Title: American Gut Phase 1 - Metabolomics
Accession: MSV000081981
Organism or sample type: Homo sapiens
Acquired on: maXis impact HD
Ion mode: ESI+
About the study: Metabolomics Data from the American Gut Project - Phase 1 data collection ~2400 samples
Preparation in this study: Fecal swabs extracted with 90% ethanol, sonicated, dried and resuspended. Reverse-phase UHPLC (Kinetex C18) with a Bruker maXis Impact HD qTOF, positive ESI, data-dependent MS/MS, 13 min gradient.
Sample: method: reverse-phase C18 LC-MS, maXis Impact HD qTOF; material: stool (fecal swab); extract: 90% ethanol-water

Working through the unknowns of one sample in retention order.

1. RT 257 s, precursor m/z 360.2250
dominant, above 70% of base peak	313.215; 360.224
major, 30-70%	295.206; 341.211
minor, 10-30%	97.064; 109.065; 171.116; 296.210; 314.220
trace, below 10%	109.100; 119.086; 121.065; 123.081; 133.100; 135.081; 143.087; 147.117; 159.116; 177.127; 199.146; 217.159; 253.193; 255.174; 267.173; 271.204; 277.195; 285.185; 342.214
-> By mass alone: 159.116 C12H15+, 147.117 C11H15+, 135.081 C9H11O+, 123.081 C8H11O+, 121.065 C8H9O+, 119.086 C9H11+, 109.065 C7H9O+, 97.064 C6H9O+. No formula scored well. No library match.

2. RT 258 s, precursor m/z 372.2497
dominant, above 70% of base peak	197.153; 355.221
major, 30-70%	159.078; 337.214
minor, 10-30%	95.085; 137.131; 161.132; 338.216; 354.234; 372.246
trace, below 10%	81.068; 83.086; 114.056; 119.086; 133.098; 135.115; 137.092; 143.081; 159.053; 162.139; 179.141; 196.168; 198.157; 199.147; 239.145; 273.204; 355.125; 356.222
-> By mass alone: 161.132 C12H17+, 119.086 C9H11+, 95.085 C7H11+, 83.086 C6H11+. No formula scored well. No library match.

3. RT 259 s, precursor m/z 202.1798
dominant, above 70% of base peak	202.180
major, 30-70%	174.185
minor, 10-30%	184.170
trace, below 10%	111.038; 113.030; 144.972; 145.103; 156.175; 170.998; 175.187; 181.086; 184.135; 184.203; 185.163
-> Composition C11H24NO2+; not identified further. A better scan would help confirm this. (p = 0.98).
Chance of each structure for C11H23NO2 [M+H]+: 11-aminoundecanoicacid, NCCCCCCCCCCC(=O)O (0.16); not listed (0.84)
Annotated peaks: 202.180 C11H24NO2+ (precursor); 184.170 C11H22NO+; 174.185 C10H24NO+; 156.175 C10H22N+

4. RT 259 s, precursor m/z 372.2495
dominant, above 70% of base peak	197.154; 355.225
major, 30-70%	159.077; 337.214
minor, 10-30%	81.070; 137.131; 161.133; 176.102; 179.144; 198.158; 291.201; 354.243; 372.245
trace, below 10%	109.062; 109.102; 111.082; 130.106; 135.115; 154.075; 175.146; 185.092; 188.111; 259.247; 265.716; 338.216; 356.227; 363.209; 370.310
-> Losses from the precursor: H2O + NH3 to 337.214. By mass alone: 161.133 C12H17+, 109.102 C8H13+, 81.070 C6H9+. Tentative formulas, best first: C21H35NNaO3+, score 0.11. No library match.

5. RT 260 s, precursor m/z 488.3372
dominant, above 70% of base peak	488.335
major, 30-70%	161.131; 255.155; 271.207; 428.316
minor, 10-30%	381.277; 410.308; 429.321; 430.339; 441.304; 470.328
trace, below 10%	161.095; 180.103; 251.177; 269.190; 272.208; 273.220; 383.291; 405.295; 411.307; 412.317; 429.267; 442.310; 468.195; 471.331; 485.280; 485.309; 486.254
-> Ion formula probably C29H46NO5+.

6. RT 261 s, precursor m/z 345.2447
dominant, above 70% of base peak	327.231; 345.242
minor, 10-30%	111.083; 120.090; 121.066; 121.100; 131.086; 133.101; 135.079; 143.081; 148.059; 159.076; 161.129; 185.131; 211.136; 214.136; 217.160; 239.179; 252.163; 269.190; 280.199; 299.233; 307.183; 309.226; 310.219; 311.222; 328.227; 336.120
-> By mass alone: 143.081 C6H11N2O2+, 133.101 C10H13+. No formula scored well. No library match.

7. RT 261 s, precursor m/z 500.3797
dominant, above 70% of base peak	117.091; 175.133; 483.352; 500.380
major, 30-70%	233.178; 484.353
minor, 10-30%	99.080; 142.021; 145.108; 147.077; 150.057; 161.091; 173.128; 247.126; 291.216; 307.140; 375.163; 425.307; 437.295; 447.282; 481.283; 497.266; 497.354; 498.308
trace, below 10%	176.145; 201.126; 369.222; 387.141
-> Composition C24H54NO9+; not identified further. A better scan would help confirm this. (p = 0.96).
Annotated peaks: 500.380 C24H54NO9+ (precursor); 483.352 C24H51O9+; 233.178 C15H23NO+•; 175.133 C9H19O3+; 117.091 C6H13O2+; 99.080 C6H11O+

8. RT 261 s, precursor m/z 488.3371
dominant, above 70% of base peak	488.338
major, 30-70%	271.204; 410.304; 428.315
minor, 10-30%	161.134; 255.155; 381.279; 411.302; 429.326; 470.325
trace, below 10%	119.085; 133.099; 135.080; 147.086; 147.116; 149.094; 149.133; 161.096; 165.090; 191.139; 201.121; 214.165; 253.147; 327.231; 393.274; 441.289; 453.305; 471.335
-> Likely formula C29H45NO5 ([M+H]+, ion C29H46NO5+).

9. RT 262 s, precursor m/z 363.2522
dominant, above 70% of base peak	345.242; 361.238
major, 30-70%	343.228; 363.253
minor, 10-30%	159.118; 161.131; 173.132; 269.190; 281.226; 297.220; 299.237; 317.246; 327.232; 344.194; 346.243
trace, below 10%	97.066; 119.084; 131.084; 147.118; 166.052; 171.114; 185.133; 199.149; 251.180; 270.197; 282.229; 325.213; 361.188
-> Composition C22H35O4+; not identified further. (p = 1.00).
Annotated peaks: 363.253 C22H35O4+ (precursor); 345.242 C22H33O3+; 327.232 C22H31O2+; 317.246 C21H33O2+; 299.237 C21H31O+; 297.220 C21H29O+; 281.226 C21H29+; 269.190 C19H25O+; 251.180 C19H23+; 199.149 C15H19+; 185.133 C14H17+; 173.132 C13H17+; 119.084 C9H11+

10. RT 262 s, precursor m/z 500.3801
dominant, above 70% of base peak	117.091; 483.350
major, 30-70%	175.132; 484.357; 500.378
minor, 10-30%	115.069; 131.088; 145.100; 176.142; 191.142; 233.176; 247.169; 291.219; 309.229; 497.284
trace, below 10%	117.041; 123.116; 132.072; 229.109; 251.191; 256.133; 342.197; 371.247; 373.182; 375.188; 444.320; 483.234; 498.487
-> Likely PPG (8), CC(O)COC(C)COC(C)COC(C)COC(C)COC(C)COC(C)COC(C)CO or a close isomer (C24H50O9, [M+NH4]+). Class: Organooxygen compounds. A better scan would help confirm this. (p = 0.86).
Chance of each structure for C24H50O9 [M+NH4]+: PPG (8), CC(O)COC(C)COC(C)COC(C)COC(C)COC(C)COC(C)COC(C)CO (0.41); CC(O)COC(C)COC(C)COC(C)COCC(C)OCC(C)OCC(C)OCC(C)O (0.07); OCCCOCCCOCCCOCCCOCCCOCCCOCCCOCCCO (0.03); not listed (0.49)
Annotated peaks: 500.378 C24H54NO9+ (precursor); 483.350 C24H51O9+; 247.169 C16H23O2+; 233.176 C15H23NO+•; 145.100 C11H13+; 123.116 C9H15+; 117.091 C6H13O2+

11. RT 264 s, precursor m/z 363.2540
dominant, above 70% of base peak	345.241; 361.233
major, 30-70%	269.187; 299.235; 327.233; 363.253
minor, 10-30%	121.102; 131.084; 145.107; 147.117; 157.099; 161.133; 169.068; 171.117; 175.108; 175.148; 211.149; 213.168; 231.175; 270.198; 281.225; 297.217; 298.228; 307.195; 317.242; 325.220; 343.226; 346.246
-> Ion formula probably C22H35O4+. A better scan would help confirm this.

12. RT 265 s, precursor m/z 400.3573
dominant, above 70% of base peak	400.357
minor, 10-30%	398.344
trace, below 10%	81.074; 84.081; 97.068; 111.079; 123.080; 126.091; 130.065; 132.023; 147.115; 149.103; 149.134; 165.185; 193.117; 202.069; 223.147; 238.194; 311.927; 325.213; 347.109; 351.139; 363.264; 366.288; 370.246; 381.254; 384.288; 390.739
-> Composition C27H46NO+; not identified further. A better scan would help confirm this.

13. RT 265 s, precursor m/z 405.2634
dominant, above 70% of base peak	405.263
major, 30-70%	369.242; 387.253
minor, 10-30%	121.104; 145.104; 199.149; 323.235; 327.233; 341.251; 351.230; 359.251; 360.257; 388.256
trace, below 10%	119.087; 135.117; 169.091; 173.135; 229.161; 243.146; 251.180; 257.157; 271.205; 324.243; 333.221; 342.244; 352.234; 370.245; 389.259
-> Composition C24H37O5+; not identified further. A better scan would help confirm this.

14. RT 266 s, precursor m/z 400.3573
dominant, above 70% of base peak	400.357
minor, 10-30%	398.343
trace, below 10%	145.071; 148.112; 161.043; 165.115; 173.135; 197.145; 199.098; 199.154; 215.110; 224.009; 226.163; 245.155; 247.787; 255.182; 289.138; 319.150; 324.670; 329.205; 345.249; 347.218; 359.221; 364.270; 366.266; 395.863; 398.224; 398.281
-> Composition C27H46NO+; not identified further. A better scan would help confirm this.

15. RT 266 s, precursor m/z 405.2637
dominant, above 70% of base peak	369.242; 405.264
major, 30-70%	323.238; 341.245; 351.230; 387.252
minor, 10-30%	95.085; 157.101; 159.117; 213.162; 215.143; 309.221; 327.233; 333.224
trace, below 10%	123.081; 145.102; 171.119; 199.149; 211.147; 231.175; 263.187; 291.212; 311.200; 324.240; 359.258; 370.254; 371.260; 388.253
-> Likely formula C24H36O5 ([M+H]+, ion C24H37O5+). (p = 0.72).
Chance of each structure for C24H36O5 [M+H]+: 2beta,3beta-Dihydroxy-6-oxo-5alpha-chol-7-en-24-oic acid, CC(CCC(=O)O)C1CCC2C3=CC(=O)C4CC(O)C(O)CC4(C)C3CCC21C (0.14); 3alpha-Hydroxy-11,12-dioxo-5beta-cholan-24-oic Acid, CC(CCC(=O)O)C1CCC2C3CCC4CC(O)CCC4(C)C3C(=O)C(=O)C12C (0.06); 3alpha,11-Dihydroxy-12-oxo-5beta-chol-9(11)-en-24-oic Acid, CC(CCC(=O)O)C1CCC2C3CCC4CC(O)CCC4(C)C3=C(O)C(=O)C12C (0.04); 3alpha-Hydroxy-1,7-dioxo-5beta-cholan-24-oic Acid, CC(CCC(=O)O)C1CCC2C3C(=O)CC4CC(O)CC(=O)C4(C)C3CCC12C (0.04); not listed (0.72)
Annotated peaks: 405.264 C24H37O5+ (precursor); 387.252 C24H35O4+; 369.242 C24H33O3+; 359.258 C23H35O3+; 351.230 C24H31O2+; 323.238 C23H31O+; 311.200 C21H27O2+; 309.221 C22H29O+; 291.212 C22H27+; 215.143 C15H19O+; 159.117 C12H15+; 157.101 C12H13+; 145.102 C11H13+; 95.085 C7H11+

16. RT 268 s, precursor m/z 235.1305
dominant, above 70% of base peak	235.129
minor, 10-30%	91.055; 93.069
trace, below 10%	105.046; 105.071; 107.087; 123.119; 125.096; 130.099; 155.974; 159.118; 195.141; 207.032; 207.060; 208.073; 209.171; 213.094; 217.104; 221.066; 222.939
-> Composition C12H20NaO3+; not identified further. May be an in-source fragment.

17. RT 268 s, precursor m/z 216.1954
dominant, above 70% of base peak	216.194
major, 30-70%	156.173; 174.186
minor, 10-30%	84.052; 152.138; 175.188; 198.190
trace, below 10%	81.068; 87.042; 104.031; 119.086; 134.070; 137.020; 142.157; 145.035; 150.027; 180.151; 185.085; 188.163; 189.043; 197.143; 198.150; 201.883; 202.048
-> Losses from the precursor: C2H2O to 174.186, C2H4O2 to 156.173. By mass alone: 174.186 C10H24NO+. No formula scored well. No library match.

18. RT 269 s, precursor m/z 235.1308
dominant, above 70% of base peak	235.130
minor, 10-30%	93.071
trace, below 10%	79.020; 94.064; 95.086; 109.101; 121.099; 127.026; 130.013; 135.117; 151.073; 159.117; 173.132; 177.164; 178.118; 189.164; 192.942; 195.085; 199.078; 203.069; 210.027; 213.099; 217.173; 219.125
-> Ion formula probably C12H20NaO3+. May be an in-source fragment.

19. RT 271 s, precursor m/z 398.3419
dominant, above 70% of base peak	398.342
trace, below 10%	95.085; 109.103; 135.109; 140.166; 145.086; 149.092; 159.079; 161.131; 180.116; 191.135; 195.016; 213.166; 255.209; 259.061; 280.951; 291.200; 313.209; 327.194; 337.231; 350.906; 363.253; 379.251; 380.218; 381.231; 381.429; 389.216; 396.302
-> Composition C27H44NO+; not identified further. A better scan would help confirm this.
